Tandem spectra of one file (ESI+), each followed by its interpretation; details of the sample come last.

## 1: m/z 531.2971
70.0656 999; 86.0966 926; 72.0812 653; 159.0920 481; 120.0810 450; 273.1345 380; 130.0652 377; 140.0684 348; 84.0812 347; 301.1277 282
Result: C26H39N6O6+; most likely C26H38N6O6 as [M+H]+. No structure assigned. (p = 0.79). Observed at 3.0 min.
Possible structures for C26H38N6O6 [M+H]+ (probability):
  CCC(C)C(NC(=O)C(NC(=O)C(Cc1c[nH]c2ccccc12)NC(=O)C(N)CC(N)=O)C(C)C)C(=O)O (in silico) 7%
  CC(C)CC(NC(=O)C(NC(=O)C(Cc1c[nH]c2ccccc12)NC(=O)C(N)CC(N)=O)C(C)C)C(=O)O (in silico) 4%
  not listed 89%

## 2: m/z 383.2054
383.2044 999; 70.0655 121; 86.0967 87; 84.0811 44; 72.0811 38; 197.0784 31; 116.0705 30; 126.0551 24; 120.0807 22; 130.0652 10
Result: By mass alone: 86.0967 C5H12N+, 84.0811 C5H10N+, 70.0655 C4H8N+. No formula scored well. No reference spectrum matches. Observed at 2.9 min.

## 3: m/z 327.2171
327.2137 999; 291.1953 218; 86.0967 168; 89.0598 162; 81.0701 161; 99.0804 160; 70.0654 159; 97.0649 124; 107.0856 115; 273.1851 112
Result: Precursor loses 2 H2O to 291.1953, 3 H2O to 273.1851. By mass alone: 89.0598 C4H9O2+, 86.0967 C5H12N+, 81.0701 C6H9+. No formula scored well. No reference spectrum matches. Observed at 3.0 min.

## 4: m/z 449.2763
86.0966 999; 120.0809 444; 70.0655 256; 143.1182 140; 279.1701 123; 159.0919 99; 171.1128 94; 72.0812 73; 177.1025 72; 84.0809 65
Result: C23H37N4O5+; most likely C23H36N4O5 as [M+H]+. No structure assigned. (p = 0.76). Observed at 3.0 min.

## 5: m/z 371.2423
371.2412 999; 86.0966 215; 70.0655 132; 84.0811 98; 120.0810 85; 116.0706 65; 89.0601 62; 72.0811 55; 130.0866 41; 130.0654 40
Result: By mass alone: 86.0966 C5H12N+, 84.0811 C5H10N+, 70.0655 C4H8N+. No formula scored well. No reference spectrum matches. Observed at 3.0 min.

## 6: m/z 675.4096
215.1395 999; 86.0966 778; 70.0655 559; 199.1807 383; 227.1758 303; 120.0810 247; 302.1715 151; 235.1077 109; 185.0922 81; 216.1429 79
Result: By mass alone: 86.0966 C5H12N+, 70.0655 C4H8N+. No formula scored well. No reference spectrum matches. Observed at 2.9 min.

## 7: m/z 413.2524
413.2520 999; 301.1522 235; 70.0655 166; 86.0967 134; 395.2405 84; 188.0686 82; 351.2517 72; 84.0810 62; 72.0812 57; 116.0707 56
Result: Precursor loses H2O to 395.2405. By mass alone: 86.0967 C5H12N+, 84.0810 C5H10N+, 70.0655 C4H8N+. No formula scored well. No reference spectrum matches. Observed at 3.0 min.

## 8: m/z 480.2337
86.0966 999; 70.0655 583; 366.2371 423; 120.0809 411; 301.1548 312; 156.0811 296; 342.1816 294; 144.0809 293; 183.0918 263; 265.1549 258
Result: Best ion formula, uncertain: C23H34N3O8+. This scan alone may not settle the call. (p = 0.72). Observed at 2.9 min.

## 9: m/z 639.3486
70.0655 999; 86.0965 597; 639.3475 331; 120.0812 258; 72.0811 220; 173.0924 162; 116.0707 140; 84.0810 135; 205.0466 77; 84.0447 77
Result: C31H48N6NaO7+; most likely C31H48N6O7 as [M+Na]+. No structure assigned. Class: Polypeptides. Another ion of the same compound would help confirm this. (p = 0.89). Observed at 3.0 min.

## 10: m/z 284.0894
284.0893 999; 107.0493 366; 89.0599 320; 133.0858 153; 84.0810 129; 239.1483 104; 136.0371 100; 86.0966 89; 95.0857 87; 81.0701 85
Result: Best ion formula, uncertain: C14H15NNaO4+. (p = 0.56). Observed at 3.0 min.
Possible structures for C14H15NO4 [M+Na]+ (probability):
  O=C(CCc1ccc(O)cc1)N1CCC2OC2C1=O (in silico) 12%
  not listed 88%

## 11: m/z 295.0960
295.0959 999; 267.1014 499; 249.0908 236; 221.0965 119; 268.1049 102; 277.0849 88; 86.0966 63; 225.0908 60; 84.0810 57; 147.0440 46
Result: Precursor loses H2O to 277.0849, CO to 267.1014, CH2O2 to 249.0908, C2H2O3 to 221.0965. By mass alone: 86.0966 C5H12N+, 84.0810 C5H10N+. Ranked ion formulas (unconfirmed): C13H16ClN4O2+, score 0.38; C10H19N2O6S+, score 0.27. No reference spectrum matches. Observed at 2.9 min.

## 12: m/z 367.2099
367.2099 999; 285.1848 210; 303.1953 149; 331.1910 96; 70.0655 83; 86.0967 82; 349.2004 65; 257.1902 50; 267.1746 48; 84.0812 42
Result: Precursor loses H2O to 349.2004, 2 H2O to 331.1910, CH2O2 + H2O to 303.1953. By mass alone: 86.0967 C5H12N+, 84.0812 C5H10N+, 70.0655 C4H8N+. No formula scored well. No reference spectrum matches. Observed at 2.9 min.

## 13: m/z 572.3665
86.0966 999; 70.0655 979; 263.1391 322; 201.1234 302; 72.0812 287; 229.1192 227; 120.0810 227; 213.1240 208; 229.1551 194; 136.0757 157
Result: By mass alone: 86.0966 C5H12N+, 72.0812 C4H10N+, 70.0655 C4H8N+. No formula scored well. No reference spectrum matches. Observed at 3.0 min.

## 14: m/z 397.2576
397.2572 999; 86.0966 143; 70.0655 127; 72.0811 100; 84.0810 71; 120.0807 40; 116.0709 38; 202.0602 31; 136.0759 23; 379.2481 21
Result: Precursor loses H2O to 379.2481. By mass alone: 86.0966 C5H12N+, 72.0811 C4H10N+, 70.0655 C4H8N+. No formula scored well. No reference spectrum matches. Observed at 2.9 min.

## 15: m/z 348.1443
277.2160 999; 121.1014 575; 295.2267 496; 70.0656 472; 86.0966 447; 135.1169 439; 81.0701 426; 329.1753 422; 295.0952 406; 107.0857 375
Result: Best ion formula, uncertain: C18H22NO6+. (p = 0.78). Observed at 3.0 min.

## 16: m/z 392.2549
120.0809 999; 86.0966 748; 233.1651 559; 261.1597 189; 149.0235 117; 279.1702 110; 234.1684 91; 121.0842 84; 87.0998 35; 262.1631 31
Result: Tentatively Leu-Ile-Phe, CCC(C)C(NC(=O)C(N)CC(C)C)C(=O)NC(Cc1ccccc1)C(=O)O or a related isomer (C21H33N3O4, [M+H]+). Class: Polypeptides. (p = 0.52). Observed at 2.9 min.
Possible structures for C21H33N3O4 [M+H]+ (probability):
  Leu-Leu-Phe, CC(C)CC(N)C(=O)NC(CC(C)C)C(=O)NC(Cc1ccccc1)C(=O)O 14%
  Ile-Leu-Phe, CCC(C)C(N)C(=O)NC(CC(C)C)C(=O)NC(Cc1ccccc1)C(=O)O 5%
  Ile-Ile-Phe, CCC(C)C(N)C(=O)NC(C(=O)NC(Cc1ccccc1)C(=O)O)C(C)CC 4%
  Leu-Ile-Phe, CCC(C)C(NC(=O)C(N)CC(C)C)C(=O)NC(Cc1ccccc1)C(=O)O 3%
  not listed 74%

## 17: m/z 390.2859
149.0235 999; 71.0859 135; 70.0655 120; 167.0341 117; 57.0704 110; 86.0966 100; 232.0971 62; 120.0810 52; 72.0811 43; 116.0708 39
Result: By mass alone: 71.0859 C5H11+, 70.0655 C4H8N+, 57.0704 C4H9+. No formula scored well. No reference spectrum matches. Observed at 3.0 min.

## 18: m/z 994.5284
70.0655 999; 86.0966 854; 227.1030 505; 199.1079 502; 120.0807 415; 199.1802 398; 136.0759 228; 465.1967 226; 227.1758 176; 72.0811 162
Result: Best ion formula, uncertain: C46H73N11NaO12+. Another ion of the same compound would help confirm this. (p = 0.64). Observed at 3.1 min.

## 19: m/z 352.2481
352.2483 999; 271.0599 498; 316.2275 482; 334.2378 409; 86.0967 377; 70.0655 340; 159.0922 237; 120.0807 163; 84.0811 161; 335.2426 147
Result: Precursor loses H2O to 334.2378, 2 H2O to 316.2275. C20H34NO4+; most likely C20H33NO4 as [M+H]+. No structure assigned. (p = 0.75). Observed at 3.0 min.

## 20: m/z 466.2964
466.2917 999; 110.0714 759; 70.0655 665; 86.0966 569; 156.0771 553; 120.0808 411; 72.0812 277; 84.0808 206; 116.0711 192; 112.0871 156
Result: By mass alone: 86.0966 C5H12N+, 72.0812 C4H10N+, 70.0655 C4H8N+. No formula scored well. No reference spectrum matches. Observed at 3.0 min.

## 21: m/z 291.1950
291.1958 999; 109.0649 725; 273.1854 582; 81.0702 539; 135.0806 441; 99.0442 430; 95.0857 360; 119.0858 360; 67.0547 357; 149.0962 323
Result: Precursor loses H2O to 273.1854. By mass alone: 119.0858 C9H11+, 95.0857 C7H11+, 81.0702 C6H9+. No formula scored well. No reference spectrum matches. Observed at 3.0 min.

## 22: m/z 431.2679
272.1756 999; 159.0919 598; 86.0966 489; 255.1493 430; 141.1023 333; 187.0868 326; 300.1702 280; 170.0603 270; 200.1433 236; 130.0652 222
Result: Tentatively CCC(C)C(NC(=O)C(N)Cc1c[nH]c2ccccc12)C(=O)NC(CC(C)C)C(=O)O or a related isomer (C23H34N4O4, [M+H]+). (p = 0.53). Observed at 3.1 min.
Possible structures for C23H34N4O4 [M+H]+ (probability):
  CCC(C)C(NC(=O)C(N)Cc1c[nH]c2ccccc12)C(=O)NC(CC(C)C)C(=O)O 13%
  CCC(C)C(NC(=O)C(CC(C)C)NC(=O)C(N)Cc1c[nH]c2ccccc12)C(=O)O 11%
  CCC(C)C(NC(=O)C(NC(=O)C(N)Cc1c[nH]c2ccccc12)C(C)CC)C(=O)O 9%
  CC(C)CC(NC(=O)C(CC(C)C)NC(=O)C(N)Cc1c[nH]c2ccccc12)C(=O)O 9%
  not listed 58%

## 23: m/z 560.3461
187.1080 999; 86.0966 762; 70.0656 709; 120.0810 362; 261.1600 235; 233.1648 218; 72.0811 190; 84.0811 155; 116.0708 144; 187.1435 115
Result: By mass alone: 86.0966 C5H12N+, 72.0811 C4H10N+, 70.0656 C4H8N+. No formula scored well. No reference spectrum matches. Observed at 3.0 min.

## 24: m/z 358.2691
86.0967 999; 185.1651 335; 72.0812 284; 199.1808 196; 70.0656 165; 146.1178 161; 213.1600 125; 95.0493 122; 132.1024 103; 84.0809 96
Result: By mass alone: 86.0967 C5H12N+, 72.0812 C4H10N+, 70.0656 C4H8N+. Ranked ion formulas (unconfirmed): C18H36N3O4+, score 0.28. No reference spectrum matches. Observed at 3.0 min.

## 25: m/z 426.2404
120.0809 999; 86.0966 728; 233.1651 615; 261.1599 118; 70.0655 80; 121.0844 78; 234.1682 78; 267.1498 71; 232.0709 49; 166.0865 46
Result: Tentatively Leu-Phe-Phe, CC(C)CC(N)C(=O)NC(Cc1ccccc1)C(=O)NC(Cc1ccccc1)C(=O)O or a related isomer (C24H31N3O4, [M+H]+). Class: Polypeptides. (p = 0.53). Observed at 3.0 min.
Possible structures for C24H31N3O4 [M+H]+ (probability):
  Phe-Leu-Phe, CC(C)CC(NC(=O)C(N)Cc1ccccc1)C(=O)NC(Cc1ccccc1)C(=O)O 25%
  Leu-Phe-Phe, CC(C)CC(N)C(=O)NC(Cc1ccccc1)C(=O)NC(Cc1ccccc1)C(=O)O 14%
  Phe-Phe-Leu, CC(C)CC(NC(=O)C(Cc1ccccc1)NC(=O)C(N)Cc1ccccc1)C(=O)O 4%
  Phe-Ile-Phe, CCC(C)C(NC(=O)C(N)Cc1ccccc1)C(=O)NC(Cc1ccccc1)C(=O)O 3%
  not listed 54%

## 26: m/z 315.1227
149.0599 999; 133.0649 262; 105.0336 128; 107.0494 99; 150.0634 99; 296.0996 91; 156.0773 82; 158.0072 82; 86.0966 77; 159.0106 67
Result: Tentatively 5-Hydroxyenterolactone, O=C1OCC(Cc2cccc(O)c2)C1Cc1cc(O)cc(O)c1 or a related isomer (C18H18O5, [M+H]+). Class: Furanoid lignans. (p = 0.51). Observed at 3.1 min.
Possible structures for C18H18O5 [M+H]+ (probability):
  4-Hydroxyenterolactone, O=C1OCC(Cc2cccc(O)c2)C1Cc1ccc(O)c(O)c1 7%
  4'-Hydroxyenterolactone, O=C1OCC(Cc2ccc(O)c(O)c2)C1Cc1cccc(O)c1 5%
  5-Hydroxyenterolactone, O=C1OCC(Cc2cccc(O)c2)C1Cc1cc(O)cc(O)c1 4%
  6'-Hydroxyenterolactone, O=C1OCC(Cc2cc(O)ccc2O)C1Cc1cccc(O)c1 3%
  not listed 81%

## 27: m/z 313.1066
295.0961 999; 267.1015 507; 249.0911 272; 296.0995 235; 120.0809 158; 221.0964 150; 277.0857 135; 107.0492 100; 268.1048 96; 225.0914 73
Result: Precursor loses H2O to 295.0961, 2 H2O to 277.0857, CH2O2 to 267.1015, CH2O2 + H2O to 249.0911. No formula scored well. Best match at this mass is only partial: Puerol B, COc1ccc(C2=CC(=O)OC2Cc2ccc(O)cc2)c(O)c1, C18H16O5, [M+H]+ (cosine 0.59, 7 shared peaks). Observed at 2.9 min.

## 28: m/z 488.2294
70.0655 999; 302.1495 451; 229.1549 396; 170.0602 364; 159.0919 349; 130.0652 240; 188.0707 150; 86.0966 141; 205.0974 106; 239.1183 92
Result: Likely NC(Cc1c[nH]c2ccccc12)C(=O)N1CCCC1C(=O)NC(Cc1c[nH]c2ccccc12)C(=O)O or a close isomer (C27H29N5O4, [M+H]+). (p = 0.74). Observed at 3.1 min.
Possible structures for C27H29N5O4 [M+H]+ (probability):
  NC(Cc1c[nH]c2ccccc12)C(=O)N1CCCC1C(=O)NC(Cc1c[nH]c2ccccc12)C(=O)O 74%
  not listed 26%

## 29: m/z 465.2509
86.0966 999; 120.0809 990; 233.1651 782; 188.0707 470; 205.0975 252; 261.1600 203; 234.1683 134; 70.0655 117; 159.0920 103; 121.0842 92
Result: C26H33N4O4+; most likely C26H32N4O4 as [M+H]+. No structure assigned. (p = 0.99). Observed at 3.1 min.
Possible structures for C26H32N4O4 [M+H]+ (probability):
  CCC(C)C(NC(=O)C(N)Cc1ccccc1)C(=O)NC(Cc1c[nH]c2ccccc12)C(=O)O 30%
  CCC(C)C(N)C(=O)NC(Cc1ccccc1)C(=O)NC(Cc1c[nH]c2ccccc12)C(=O)O 5%
  not listed 65%

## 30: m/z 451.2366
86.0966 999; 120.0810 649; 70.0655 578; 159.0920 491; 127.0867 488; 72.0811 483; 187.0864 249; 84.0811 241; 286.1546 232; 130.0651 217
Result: By mass alone: 86.0966 C5H12N+, 72.0811 C4H10N+, 70.0655 C4H8N+. No formula scored well. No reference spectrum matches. Observed at 3.0 min.

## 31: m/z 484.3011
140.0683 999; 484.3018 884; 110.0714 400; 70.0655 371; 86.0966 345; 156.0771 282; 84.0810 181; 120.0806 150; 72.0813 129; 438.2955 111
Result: Precursor loses CH2O2 to 438.2955. Best ion formula, uncertain: C24H42N3O7+. This scan alone may not settle the call. (p = 0.71). Observed at 3.0 min.

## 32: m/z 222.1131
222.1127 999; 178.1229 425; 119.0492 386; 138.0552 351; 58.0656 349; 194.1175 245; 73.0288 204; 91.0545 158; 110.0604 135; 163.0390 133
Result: Precursor loses CO to 194.1175, CO2 to 178.1229, C3H9N to 163.0390. Best ion formula, uncertain: C12H16NO3+. (p = 0.74). Observed at 3.1 min.

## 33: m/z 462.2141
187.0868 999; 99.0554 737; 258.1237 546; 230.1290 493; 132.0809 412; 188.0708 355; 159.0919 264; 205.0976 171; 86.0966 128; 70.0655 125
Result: Likely CC(N)C(=O)NC(Cc1c[nH]c2ccccc12)C(=O)NC(Cc1c[nH]c2ccccc12)C(=O)O or a close isomer (C25H27N5O4, [M+H]+). Class: Polypeptides. (p = 0.74). Observed at 2.9 min.
Possible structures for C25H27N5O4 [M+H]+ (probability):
  CC(N)C(=O)NC(Cc1c[nH]c2ccccc12)C(=O)NC(Cc1c[nH]c2ccccc12)C(=O)O 74%
  CC(NC(=O)C(N)Cc1c[nH]c2ccccc12)C(=O)NC(Cc1c[nH]c2ccccc12)C(=O)O 6%
  not listed 20%

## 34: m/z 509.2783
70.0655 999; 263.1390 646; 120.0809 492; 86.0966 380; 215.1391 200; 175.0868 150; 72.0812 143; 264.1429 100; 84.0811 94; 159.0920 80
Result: By mass alone: 86.0966 C5H12N+, 72.0812 C4H10N+, 70.0655 C4H8N+. No formula scored well. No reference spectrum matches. Observed at 2.9 min.

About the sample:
Species: Mus musculus
MS platform: Q Exactive
Strain: C57BL/6N
Method: C18 UHPLC, Q Exactive, positive mode
Material: feces
Dataset: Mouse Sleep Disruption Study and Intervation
